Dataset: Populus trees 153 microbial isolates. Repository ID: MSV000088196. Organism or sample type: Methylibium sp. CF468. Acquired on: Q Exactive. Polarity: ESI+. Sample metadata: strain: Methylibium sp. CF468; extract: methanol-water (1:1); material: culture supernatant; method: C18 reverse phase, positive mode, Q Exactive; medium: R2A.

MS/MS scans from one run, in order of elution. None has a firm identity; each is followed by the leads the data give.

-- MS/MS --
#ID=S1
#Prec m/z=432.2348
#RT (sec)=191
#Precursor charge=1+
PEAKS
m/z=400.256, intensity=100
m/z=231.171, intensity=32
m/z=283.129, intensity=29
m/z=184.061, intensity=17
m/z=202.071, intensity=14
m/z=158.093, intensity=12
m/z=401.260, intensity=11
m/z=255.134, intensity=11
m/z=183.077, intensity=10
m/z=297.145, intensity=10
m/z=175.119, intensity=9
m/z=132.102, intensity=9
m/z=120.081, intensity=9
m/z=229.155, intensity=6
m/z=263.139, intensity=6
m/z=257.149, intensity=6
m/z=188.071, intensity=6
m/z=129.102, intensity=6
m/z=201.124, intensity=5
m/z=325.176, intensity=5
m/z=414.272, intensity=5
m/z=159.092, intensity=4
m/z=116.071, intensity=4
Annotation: Ion C19H34N3O8+, likely [M+H]+ of C19H33N3O8; structure open.
Assigned peaks: 116.071 C5H10NO2+; 132.102 C6H14NO2+; 158.093 C6H12N3O2+; 159.092 C10H11N2+; 183.077 C8H11N2O3+; 184.061 C8H10NO4+; 188.071 C11H10NO2+; 201.124 C9H17N2O3+; 202.071 C8H12NO5+; 229.155 C11H21N2O3+; 231.171 C11H23N2O3+; 255.134 C12H19N2O4+ (loss of C7H15NO4); 257.149 C12H21N2O4+ (loss of C7H13NO4); 283.129 C13H19N2O5+ (loss of C6H15NO3); 297.145 C14H21N2O5+ (loss of C5H13NO3); 325.176 C16H25N2O5+ (loss of C3H9NO3)

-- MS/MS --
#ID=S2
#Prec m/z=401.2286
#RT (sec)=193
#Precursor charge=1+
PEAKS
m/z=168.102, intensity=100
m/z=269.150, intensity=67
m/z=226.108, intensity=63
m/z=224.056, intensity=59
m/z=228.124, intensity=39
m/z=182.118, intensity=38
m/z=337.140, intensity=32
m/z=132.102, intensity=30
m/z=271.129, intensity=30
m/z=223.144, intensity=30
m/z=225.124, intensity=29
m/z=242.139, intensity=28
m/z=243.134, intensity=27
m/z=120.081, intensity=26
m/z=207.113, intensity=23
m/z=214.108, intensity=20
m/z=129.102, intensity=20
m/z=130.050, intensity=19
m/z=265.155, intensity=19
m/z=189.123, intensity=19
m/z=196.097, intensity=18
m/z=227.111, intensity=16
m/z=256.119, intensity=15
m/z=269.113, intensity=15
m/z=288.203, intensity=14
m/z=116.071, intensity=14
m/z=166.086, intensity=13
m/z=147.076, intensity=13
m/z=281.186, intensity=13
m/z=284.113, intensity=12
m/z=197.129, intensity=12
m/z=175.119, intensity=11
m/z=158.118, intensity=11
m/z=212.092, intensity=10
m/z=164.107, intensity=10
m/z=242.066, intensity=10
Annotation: Best ion formula, uncertain: C19H33N2O7+.
Assigned peaks: 116.071 C5H10NO2+; 130.050 C5H8NO3+; 132.102 C6H14NO2+; 147.076 C5H11N2O3+; 158.118 C8H16NO2+; 164.107 C10H14NO+; 166.086 C9H12NO2+; 168.102 C9H14NO2+; 182.118 C10H16NO2+; 189.123 C8H17N2O3+; 196.097 C10H14NO3+; 197.129 C10H17N2O2+; 207.113 C11H15N2O2+ (loss of C8H18O5); 212.092 C10H14NO4+ (loss of C9H19NO3); 214.108 C10H16NO4+ (loss of C9H17NO3); 223.144 C12H19N2O2+ (loss of C7H14O5); 225.124 C11H17N2O3+ (loss of C8H16O4); 226.108 C11H16NO4+ (loss of C8H17NO3); 228.124 C11H18NO4+ (loss of C8H15NO3); 242.066 C10H12NO6+ (loss of C9H21NO); 242.139 C12H20NO4+ (loss of C7H13NO3); 243.134 C11H19N2O4+ (loss of C8H14O3); 256.119 C12H18NO5+ (loss of C7H15NO2); 265.155 C14H21N2O3+ (loss of C5H12O4); 269.113 C12H17N2O5+ (loss of C7H16O2); 269.150 C13H21N2O4+ (loss of C6H12O3); 271.129 C12H19N2O5+ (loss of C7H14O2); 281.186 C15H25N2O3+ (loss of C4H8O4); 284.113 C13H18NO6+ (loss of C6H15NO)

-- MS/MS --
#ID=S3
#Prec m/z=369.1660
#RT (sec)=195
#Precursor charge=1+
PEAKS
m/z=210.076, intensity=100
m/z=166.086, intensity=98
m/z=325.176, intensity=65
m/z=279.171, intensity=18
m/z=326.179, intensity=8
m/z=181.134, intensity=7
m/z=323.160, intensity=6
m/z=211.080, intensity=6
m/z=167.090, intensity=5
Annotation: Ion C17H25N2O7+, likely [M+H]+ of C17H24N2O7; structure open. Class: Carboxylic acids and derivatives.
Assigned peaks: 166.086 C9H12NO2+; 181.134 C10H17N2O+ (loss of C7H8O6); 210.076 C10H12NO4+ (loss of C7H13NO3); 279.171 C15H23N2O3+ (loss of C2H2O4); 323.160 C16H23N2O5+ (loss of CH2O2); 325.176 C16H25N2O5+ (loss of CO2)

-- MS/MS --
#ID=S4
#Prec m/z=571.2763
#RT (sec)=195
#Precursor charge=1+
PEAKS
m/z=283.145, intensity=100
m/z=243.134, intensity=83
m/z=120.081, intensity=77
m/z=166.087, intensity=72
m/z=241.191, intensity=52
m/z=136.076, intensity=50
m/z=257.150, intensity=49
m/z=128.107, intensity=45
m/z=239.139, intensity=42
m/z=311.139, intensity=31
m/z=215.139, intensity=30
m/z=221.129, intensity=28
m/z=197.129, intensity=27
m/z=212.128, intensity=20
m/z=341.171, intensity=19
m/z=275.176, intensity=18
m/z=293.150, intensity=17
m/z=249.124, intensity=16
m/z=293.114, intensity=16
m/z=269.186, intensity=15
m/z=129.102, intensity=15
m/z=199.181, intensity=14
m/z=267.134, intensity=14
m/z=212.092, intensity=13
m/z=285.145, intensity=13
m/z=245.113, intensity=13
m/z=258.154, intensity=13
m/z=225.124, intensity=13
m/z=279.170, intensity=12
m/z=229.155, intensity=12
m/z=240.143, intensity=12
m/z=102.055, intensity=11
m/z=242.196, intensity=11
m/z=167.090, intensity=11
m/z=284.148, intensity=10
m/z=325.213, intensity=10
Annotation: Ion C29H39N4O8+, likely [M+H]+ of C29H38N4O8; structure open. Class: Polypeptides. A better scan would help confirm this.
Assigned peaks: 102.055 C4H8NO2+; 128.107 C7H14NO+; 166.087 C9H12NO2+; 197.129 C10H17N2O2+; 199.181 C11H23N2O+; 212.092 C10H14NO4+; 212.128 C11H18NO3+; 215.139 C10H19N2O3+; 221.129 C12H17N2O2+; 225.124 C11H17N2O3+; 229.155 C11H21N2O3+; 239.139 C12H19N2O3+; 241.191 C13H25N2O2+; 243.134 C11H19N2O4+; 245.113 C10H17N2O5+; 249.124 C13H17N2O3+; 257.150 C12H21N2O4+; 267.134 C13H19N2O4+; 269.186 C14H25N2O3+; 275.176 C16H23N2O2+; 279.170 C15H23N2O3+; 283.145 C17H19N2O2+; 285.145 C13H21N2O5+; 293.114 C14H17N2O5+; 293.150 C15H21N2O4+; 311.139 C18H19N2O3+; 325.213 C17H29N2O4+; 341.171 C16H25N2O6+
Candidates for C29H38N4O8 [M+H]+, with the chance of each: CC(C)CC(NC(=O)C(CCC(=O)O)NC(=O)C(Cc1ccc(O)cc1)NC(=O)C(N)Cc1ccccc1)C(=O)O (in silico): 6%; CCC(C)C(NC(=O)C(CCC(=O)O)NC(=O)C(Cc1ccc(O)cc1)NC(=O)C(N)Cc1ccccc1)C(=O)O (in silico): 5%; not listed: 89%

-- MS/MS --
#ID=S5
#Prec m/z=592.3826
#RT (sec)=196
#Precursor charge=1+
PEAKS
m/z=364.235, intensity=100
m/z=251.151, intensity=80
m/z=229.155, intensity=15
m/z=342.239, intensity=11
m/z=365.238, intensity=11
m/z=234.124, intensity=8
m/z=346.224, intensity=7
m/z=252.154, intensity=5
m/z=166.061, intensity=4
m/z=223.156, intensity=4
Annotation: Tentatively CCC(C)C(NC(=O)C1CCCN1C(=O)C(Cc1cnc[nH]1)NC(=O)C(CC(C)C)NC(=O)C(N)CC(C)C)C(=O)O or a related isomer (C29H49N7O6, [M+H]+). Class: Polypeptides.
Assigned peaks: 166.061 C7H8N3O2+; 223.156 C11H19N4O+; 229.155 C11H21N2O3+; 234.124 C12H16N3O2+; 251.151 C12H19N4O2+; 364.235 C18H30N5O3+

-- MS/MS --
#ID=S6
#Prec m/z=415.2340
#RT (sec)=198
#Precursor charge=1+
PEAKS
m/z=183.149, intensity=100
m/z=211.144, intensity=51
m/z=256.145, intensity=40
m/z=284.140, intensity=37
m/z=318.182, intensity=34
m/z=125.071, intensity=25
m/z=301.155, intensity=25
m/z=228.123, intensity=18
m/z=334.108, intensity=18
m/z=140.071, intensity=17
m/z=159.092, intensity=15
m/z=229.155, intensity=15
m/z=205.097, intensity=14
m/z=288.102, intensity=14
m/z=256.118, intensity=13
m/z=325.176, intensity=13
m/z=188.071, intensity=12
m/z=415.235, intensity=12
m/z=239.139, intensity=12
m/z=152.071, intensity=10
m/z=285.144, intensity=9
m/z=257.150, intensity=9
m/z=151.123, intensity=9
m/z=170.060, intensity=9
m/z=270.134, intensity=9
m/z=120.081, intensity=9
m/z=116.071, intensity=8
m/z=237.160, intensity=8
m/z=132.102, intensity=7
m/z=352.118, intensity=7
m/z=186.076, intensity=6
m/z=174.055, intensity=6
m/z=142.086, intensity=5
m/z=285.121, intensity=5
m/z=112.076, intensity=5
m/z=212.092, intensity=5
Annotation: Tentatively CC(C)CC(NC(=O)C1CCCN1)C(=O)NC(Cc1c[nH]c2ccccc12)C(=O)O or a related isomer (C22H30N4O4, [M+H]+).
Assigned peaks: 112.076 C6H10NO+; 116.071 C5H10NO2+; 125.071 C6H9N2O+; 132.102 C6H14NO2+; 140.071 C7H10NO2+; 142.086 C7H12NO2+; 151.123 C9H15N2+; 152.071 C8H10NO2+; 159.092 C10H11N2+; 170.060 C11H8NO+; 174.055 C10H8NO2+; 183.149 C10H19N2O+; 186.076 C8H12NO4+; 188.071 C11H10NO2+; 205.097 C11H13N2O2+; 211.144 C11H19N2O2+; 212.092 C10H14NO4+; 228.123 C11H18NO4+ (loss of C11H13N3); 229.155 C11H21N2O3+ (loss of C11H10N2O); 237.160 C13H21N2O2+ (loss of C9H10N2O2); 239.139 C12H19N2O3+ (loss of C10H12N2O); 256.145 C15H18N3O+ (loss of C7H13NO3); 284.140 C16H18N3O2+ (loss of C6H13NO2); 301.155 C17H21N2O3+ (loss of C5H10N2O); 318.182 C17H24N3O3+ (loss of C5H7NO); 415.235 C22H31N4O4+ (precursor)

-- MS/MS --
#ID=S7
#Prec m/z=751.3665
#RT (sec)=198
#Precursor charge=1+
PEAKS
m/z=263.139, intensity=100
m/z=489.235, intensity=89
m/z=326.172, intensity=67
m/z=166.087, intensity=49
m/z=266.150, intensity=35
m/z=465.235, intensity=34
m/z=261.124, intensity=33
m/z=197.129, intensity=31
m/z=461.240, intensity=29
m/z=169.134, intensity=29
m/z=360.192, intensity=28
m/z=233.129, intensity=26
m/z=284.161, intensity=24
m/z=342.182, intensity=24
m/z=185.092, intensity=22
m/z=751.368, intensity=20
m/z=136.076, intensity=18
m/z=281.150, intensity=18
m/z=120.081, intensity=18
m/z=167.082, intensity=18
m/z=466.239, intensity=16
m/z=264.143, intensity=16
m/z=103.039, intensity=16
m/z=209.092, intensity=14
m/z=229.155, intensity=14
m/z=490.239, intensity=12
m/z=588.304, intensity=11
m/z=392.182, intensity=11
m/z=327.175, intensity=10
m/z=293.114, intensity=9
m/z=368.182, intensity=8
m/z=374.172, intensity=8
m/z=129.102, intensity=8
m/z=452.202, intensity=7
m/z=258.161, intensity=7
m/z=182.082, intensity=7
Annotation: Tentatively CC(C)C(NC(=O)C1CCCN1C(=O)C(N)Cc1ccc(O)cc1)C(=O)NC(CCC(=O)O)C(=O)N1CCCC1C(=O)NC(Cc1ccccc1)C(=O)O or a related isomer (C38H50N6O10, [M+H]+). Class: Carboxylic acids and derivatives.
Assigned peaks: 103.039 C4H7O3+; 166.087 C9H12NO2+; 167.082 C8H11N2O2+; 169.134 C9H17N2O+; 182.082 C9H12NO3+; 185.092 C8H13N2O3+; 197.129 C10H17N2O2+; 209.092 C10H13N2O3+; 229.155 C11H21N2O3+; 233.129 C13H17N2O2+; 258.161 C15H20N3O+; 261.124 C14H17N2O3+; 263.139 C14H19N2O3+; 266.150 C13H20N3O3+; 284.161 C13H22N3O4+; 326.172 C15H24N3O5+; 342.182 C19H24N3O3+; 360.192 C19H26N3O4+; 368.182 C17H26N3O6+; 374.172 C19H24N3O5+; 392.182 C19H26N3O6+; 465.235 C22H33N4O7+; 489.235 C24H33N4O7+; 588.304 C29H42N5O8+ (loss of C9H9NO2); 751.368 C38H51N6O10+ (precursor)
Candidates for C38H50N6O10 [M+H]+, with the chance of each: CC(C)C(NC(=O)C1CCCN1C(=O)C(N)Cc1ccc(O)cc1)C(=O)NC(CCC(=O)O)C(=O)N1CCCC1C(=O)NC(Cc1ccccc1)C(=O)O: 22%; CC(C)C(NC(=O)C(N)Cc1ccc(O)cc1)C(=O)N1CCCC1C(=O)NC(CCC(=O)O)C(=O)N1CCCC1C(=O)NC(Cc1ccccc1)C(=O)O: 5%; not listed: 73%

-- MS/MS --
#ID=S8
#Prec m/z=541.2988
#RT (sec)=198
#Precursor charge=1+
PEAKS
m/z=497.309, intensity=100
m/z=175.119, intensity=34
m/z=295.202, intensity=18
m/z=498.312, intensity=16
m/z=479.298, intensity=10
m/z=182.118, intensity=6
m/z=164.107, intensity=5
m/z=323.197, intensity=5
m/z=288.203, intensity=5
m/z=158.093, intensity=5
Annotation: Mass differences fit CO2 to 497.309.

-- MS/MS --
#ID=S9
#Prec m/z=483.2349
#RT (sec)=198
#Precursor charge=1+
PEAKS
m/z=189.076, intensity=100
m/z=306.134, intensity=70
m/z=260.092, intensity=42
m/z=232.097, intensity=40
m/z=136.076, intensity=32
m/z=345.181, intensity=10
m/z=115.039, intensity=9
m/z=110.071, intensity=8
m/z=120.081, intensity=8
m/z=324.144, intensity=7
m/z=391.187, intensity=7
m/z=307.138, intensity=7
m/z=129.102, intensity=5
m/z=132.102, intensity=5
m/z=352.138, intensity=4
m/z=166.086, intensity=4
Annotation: Ion C23H35N2O9+, likely [M+H]+ of C23H34N2O9; structure open.
Assigned peaks: 115.039 C5H7O3+; 132.102 C6H14NO2+; 166.086 C9H12NO2+; 189.076 C8H13O5+; 232.097 C13H14NO3+; 260.092 C14H14NO4+; 306.134 C16H20NO5+ (loss of C7H15NO4); 324.144 C16H22NO6+ (loss of C7H13NO3); 345.181 C19H25N2O4+ (loss of C4H10O5); 352.138 C17H22NO7+ (loss of C6H13NO2); 391.187 C20H27N2O6+ (loss of C3H8O3)

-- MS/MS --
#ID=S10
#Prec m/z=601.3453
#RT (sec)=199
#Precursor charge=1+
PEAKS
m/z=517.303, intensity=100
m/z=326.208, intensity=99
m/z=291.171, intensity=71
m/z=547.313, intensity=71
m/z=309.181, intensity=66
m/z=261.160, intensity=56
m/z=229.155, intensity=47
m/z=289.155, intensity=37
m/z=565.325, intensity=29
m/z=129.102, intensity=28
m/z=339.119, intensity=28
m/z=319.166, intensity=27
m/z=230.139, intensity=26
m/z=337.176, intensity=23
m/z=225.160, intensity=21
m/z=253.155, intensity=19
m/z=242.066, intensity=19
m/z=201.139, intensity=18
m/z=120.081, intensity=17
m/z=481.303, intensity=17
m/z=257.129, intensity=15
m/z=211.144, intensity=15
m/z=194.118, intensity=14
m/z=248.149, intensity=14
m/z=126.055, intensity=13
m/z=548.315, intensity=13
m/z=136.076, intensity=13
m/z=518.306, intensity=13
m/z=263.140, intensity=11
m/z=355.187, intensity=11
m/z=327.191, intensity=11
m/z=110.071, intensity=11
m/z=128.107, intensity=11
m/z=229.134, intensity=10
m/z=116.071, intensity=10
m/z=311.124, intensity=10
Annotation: Best ion formula, uncertain: C28H49N4O10+. A better scan would help confirm this.
Assigned peaks: 110.071 C5H8N3+; 116.071 C5H10NO2+; 126.055 C6H8NO2+; 128.107 C7H14NO+; 194.118 C11H16NO2+; 201.139 C13H17N2+; 211.144 C11H19N2O2+; 225.160 C12H21N2O2+; 229.134 C14H17N2O+; 229.155 C11H21N2O3+; 230.139 C11H20NO4+; 242.066 C10H12NO6+; 248.149 C11H22NO5+; 253.155 C13H21N2O3+; 257.129 C15H17N2O2+; 261.160 C15H21N2O2+; 263.140 C14H19N2O3+; 289.155 C16H21N2O3+; 291.171 C16H23N2O3+; 309.181 C16H25N2O4+; 311.124 C14H19N2O6+; 319.166 C17H23N2O4+; 326.208 C16H28N3O4+; 327.191 C16H27N2O5+; 337.176 C17H25N2O5+; 339.119 C15H19N2O7+; 355.187 C17H27N2O6+; 547.313 C28H43N4O7+ (loss of 3 H2O); 565.325 C28H45N4O8+ (loss of 2 H2O)

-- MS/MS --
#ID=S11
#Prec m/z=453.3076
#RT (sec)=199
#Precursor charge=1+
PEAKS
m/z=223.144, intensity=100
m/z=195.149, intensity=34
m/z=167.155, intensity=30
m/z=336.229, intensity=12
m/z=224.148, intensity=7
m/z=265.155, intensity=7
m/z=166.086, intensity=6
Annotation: Ion C23H41N4O5+, likely [M+H]+ of C23H40N4O5; structure open.
Assigned peaks: 166.086 C9H12NO2+; 167.155 C10H19N2+; 195.149 C11H19N2O+; 223.144 C12H19N2O2+; 265.155 C14H21N2O3+ (loss of C9H20N2O2); 336.229 C18H30N3O3+ (loss of C5H11NO2)

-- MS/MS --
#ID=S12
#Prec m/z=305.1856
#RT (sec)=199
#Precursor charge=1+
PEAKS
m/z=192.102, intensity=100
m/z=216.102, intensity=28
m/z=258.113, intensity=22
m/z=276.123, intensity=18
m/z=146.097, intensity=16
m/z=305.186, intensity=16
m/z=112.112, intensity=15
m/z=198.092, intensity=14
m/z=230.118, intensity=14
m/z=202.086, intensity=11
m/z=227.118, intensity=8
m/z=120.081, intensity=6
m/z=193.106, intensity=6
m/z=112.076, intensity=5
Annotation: Ion C17H25N2O3+, likely [M+H]+ of C17H24N2O3; structure open. Class: Carboxylic acids and derivatives. A better scan would help confirm this.
Assigned peaks: 112.076 C6H10NO+ (loss of C11H15NO2); 112.112 C7H14N+ (loss of C10H11NO3); 146.097 C10H12N+ (loss of C7H13NO3); 192.102 C11H14NO2+ (loss of C6H11NO); 202.086 C12H12NO2+ (loss of C5H13NO); 216.102 C13H14NO2+ (loss of C4H11NO); 227.118 C14H15N2O+ (loss of C3H10O2); 230.118 C14H16NO2+ (loss of C3H9NO); 305.186 C17H25N2O3+ (precursor)

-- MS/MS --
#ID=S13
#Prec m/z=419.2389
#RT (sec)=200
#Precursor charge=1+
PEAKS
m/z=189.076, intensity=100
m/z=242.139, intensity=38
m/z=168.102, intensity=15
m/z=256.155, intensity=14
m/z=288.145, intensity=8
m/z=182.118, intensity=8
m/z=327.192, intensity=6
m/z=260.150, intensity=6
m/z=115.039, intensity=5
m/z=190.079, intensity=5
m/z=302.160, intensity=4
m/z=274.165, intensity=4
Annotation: Best ion formula, uncertain: C19H35N2O8+.
Assigned peaks: 115.039 C5H7O3+; 168.102 C9H14NO2+; 182.118 C10H16NO2+; 189.076 C8H13O5+; 242.139 C12H20NO4+ (loss of C7H15NO4); 256.155 C13H22NO4+ (loss of C6H13NO4); 260.150 C12H22NO5+ (loss of C7H13NO3); 274.165 C13H24NO5+ (loss of C6H11NO3); 288.145 C13H22NO6+ (loss of C6H13NO2); 302.160 C14H24NO6+ (loss of C5H11NO2); 327.192 C16H27N2O5+ (loss of C3H8O3)

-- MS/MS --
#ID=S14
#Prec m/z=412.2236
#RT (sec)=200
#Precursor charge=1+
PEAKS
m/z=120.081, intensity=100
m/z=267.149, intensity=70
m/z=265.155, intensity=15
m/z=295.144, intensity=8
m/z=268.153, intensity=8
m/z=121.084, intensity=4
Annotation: Likely Phe-Phe-Val, CC(C)C(NC(=O)C(Cc1ccccc1)NC(=O)C(N)Cc1ccccc1)C(=O)O or a close isomer (C23H29N3O4, [M+H]+). Class: Carboxylic acids and derivatives.
Assigned peaks: 265.155 C14H21N2O3+ (loss of C9H9NO); 267.149 C17H19N2O+ (loss of C6H11NO3); 295.144 C18H19N2O2+ (loss of C5H11NO2)
Candidates for C23H29N3O4 [M+H]+, with the chance of each: Phe-Phe-Val, CC(C)C(NC(=O)C(Cc1ccccc1)NC(=O)C(N)Cc1ccccc1)C(=O)O: 73%; not listed: 27%

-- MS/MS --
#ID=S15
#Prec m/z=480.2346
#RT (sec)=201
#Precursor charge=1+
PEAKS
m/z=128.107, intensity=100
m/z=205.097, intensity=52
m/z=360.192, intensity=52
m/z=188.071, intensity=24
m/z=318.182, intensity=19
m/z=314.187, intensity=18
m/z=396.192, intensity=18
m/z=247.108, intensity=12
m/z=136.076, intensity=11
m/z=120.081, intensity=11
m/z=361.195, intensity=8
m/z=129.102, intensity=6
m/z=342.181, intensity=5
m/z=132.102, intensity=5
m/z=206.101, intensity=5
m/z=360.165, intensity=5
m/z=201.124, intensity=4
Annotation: Ion C23H34N3O8+, likely [M+H]+ of C23H33N3O8; structure open.
Assigned peaks: 128.107 C7H14NO+; 132.102 C6H14NO2+; 188.071 C11H10NO2+; 201.124 C9H17N2O3+; 205.097 C11H13N2O2+; 247.108 C13H15N2O3+; 314.187 C18H24N3O2+ (loss of C5H10O6); 318.182 C17H24N3O3+ (loss of C6H10O5); 342.181 C19H24N3O3+ (loss of C4H10O5); 360.165 C16H26NO8+ (loss of C7H8N2); 360.192 C19H26N3O4+ (loss of C4H8O4); 396.192 C22H26N3O4+ (loss of CH8O4)

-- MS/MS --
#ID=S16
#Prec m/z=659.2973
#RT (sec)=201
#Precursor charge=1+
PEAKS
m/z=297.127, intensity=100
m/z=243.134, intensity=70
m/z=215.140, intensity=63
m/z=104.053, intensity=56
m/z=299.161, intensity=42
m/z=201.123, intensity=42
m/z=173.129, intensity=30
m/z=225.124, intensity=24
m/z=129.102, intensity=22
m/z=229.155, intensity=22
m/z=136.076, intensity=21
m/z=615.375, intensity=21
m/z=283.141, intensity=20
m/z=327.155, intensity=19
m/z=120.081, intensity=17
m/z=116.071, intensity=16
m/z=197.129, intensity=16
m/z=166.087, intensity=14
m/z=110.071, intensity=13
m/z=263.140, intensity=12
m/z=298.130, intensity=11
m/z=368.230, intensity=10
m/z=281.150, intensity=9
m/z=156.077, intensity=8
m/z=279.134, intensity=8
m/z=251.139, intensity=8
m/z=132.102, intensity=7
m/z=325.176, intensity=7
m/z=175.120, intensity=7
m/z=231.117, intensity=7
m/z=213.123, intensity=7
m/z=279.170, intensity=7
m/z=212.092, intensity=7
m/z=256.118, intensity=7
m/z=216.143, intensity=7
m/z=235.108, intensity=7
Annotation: Ion C29H47N4O11S+, likely [M+H]+ of C29H46N4O11S; structure open.
Assigned peaks: 104.053 C4H10NS+; 110.071 C5H8N3+; 116.071 C5H10NO2+; 132.102 C6H14NO2+; 156.077 C6H10N3O2+; 166.087 C9H12NO2+; 173.129 C8H17N2O2+; 175.120 C6H15N4O2+; 197.129 C10H17N2O2+; 201.123 C9H17N2O3+; 212.092 C10H14NO4+; 213.123 C10H17N2O3+; 215.140 C10H19N2O3+; 225.124 C11H17N2O3+; 229.155 C11H21N2O3+; 235.108 C12H15N2O3+; 243.134 C11H19N2O4+; 251.139 C13H19N2O3+; 256.118 C12H18NO5+; 263.140 C14H19N2O3+; 279.134 C14H19N2O4+; 279.170 C15H23N2O3+; 281.150 C14H21N2O4+; 283.141 C12H19N4O4+; 299.161 C14H23N2O5+; 325.176 C16H25N2O5+; 327.155 C15H23N2O6+; 368.230 C16H34NO8+
